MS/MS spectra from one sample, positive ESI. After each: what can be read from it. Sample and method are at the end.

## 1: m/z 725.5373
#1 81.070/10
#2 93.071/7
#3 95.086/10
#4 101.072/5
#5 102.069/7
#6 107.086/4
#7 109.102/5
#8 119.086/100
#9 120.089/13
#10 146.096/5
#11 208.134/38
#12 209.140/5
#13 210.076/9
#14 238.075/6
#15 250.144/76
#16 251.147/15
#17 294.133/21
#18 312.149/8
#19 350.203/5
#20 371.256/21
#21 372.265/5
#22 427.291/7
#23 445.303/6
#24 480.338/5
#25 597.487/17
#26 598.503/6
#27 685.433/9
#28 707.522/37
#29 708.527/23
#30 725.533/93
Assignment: By mass alone: 146.096 C10H12N+, 119.086 C9H11+, 95.086 C7H11+, 93.071 C7H9+, 81.070 C6H9+. No confident formula. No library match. Retention time: 6.7 min.

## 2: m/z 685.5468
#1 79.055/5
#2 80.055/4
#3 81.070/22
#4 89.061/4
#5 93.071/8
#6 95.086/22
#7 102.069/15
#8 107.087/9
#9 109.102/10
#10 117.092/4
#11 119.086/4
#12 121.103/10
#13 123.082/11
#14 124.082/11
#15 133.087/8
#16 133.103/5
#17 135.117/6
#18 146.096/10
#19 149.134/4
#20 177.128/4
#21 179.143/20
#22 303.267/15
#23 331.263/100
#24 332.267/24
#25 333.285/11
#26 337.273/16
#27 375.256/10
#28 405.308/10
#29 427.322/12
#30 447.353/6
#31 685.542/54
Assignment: By mass alone: 146.096 C10H12N+, 135.117 C10H15+, 95.086 C7H11+, 93.071 C7H9+, 81.070 C6H9+. No confident formula. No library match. Retention time: 6.7 min.

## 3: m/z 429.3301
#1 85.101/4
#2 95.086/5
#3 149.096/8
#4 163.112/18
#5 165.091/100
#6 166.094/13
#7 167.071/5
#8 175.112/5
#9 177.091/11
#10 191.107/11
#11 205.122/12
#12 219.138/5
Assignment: By mass alone: 95.086 C7H11+. Formula candidates: C23H45N2O5+ 0.14. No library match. Retention time: 6.7 min.

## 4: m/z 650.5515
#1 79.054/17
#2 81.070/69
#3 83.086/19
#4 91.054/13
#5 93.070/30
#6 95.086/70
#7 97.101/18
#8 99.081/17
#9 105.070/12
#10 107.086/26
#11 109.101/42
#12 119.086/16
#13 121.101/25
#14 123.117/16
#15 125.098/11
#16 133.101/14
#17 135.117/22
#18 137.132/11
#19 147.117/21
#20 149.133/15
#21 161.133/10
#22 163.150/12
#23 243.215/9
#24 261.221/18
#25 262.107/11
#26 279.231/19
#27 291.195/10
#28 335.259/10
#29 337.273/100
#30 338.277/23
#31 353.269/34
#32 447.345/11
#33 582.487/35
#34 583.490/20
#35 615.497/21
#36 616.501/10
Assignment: Neutral losses: C5H8 to 582.487. Formula candidates: C43H72NO3+ 0.57. Under C43H72NO3+: fragment formulas: 583.490 C42H63O+, 582.487 C38H64NO3+, 337.273 C21H37O3+, 335.259 C21H35O3+, 291.195 C18H27O3+, 279.231 C18H31O2+, 261.221 C18H29O+, 161.133 C12H17+, 149.133 C11H17+, 147.117 C11H15+, 137.132 C10H17+, 135.117 C10H15+, 133.101 C10H13+, 123.117 C9H15+, 121.101 C9H13+, 119.086 C9H11+, 109.101 C8H13+, 107.086 C8H11+, 105.070 C8H9+, 99.081 C6H11O+, 97.101 C7H13+, 95.086 C7H11+, 93.070 C7H9+, 91.054 C7H7+, 83.086 C6H11+, 81.070 C6H9+, 79.054 C6H7+. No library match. Retention time: 6.7 min.

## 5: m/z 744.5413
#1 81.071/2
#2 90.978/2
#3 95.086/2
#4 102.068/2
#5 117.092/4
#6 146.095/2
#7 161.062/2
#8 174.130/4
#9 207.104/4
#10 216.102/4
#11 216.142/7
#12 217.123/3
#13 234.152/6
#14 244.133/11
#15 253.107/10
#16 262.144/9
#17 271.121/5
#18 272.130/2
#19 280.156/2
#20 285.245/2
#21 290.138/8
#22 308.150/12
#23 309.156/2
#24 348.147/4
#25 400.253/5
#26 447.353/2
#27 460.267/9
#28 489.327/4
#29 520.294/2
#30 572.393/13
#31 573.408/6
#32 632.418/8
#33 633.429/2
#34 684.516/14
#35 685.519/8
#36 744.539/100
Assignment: By mass alone: 117.092 C6H13O2+, 95.086 C7H11+, 81.071 C6H9+. No confident formula. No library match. Retention time: 6.7 min.

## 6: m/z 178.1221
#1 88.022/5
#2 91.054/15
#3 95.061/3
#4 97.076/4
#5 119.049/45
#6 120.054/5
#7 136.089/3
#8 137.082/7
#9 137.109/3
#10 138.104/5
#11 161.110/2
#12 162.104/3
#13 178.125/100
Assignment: Neutral losses: C3H9N to 119.049. Formula candidates: C11H16NO+ 0.62. If right, neutral C11H15NO, [M+H]+. Under C11H16NO+: peaks explained: 119.049 C8H7O+, 91.054 C7H7+. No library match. Retention time: 6.7 min.

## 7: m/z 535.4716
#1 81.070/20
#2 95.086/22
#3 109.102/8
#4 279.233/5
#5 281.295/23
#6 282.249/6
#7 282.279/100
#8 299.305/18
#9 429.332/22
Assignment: Tentative composition C34H63O4+. A better scan would help confirm this. Some main peaks are unassigned, so the spectrum may be mixed. Retention time: 6.7 min.

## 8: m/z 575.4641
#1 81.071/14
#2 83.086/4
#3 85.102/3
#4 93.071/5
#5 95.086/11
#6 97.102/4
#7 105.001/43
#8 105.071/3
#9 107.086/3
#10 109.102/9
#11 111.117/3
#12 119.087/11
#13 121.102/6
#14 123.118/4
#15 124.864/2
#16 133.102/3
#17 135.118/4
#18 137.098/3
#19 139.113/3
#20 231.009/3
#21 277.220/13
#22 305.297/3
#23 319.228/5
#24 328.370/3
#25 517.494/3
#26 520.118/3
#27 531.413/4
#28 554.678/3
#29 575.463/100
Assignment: Tentative composition C34H64NaO5+. Another ion of the same compound would help confirm this. Retention time: 6.7 min.

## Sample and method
Organism: Zea mays with Bacillus subtilis
Acquired on: Q-Exactive
Preparation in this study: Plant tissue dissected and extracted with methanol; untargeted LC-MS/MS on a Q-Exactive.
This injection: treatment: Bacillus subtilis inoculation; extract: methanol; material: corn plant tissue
Dataset: Corn-Bacillus Interaction V
Repository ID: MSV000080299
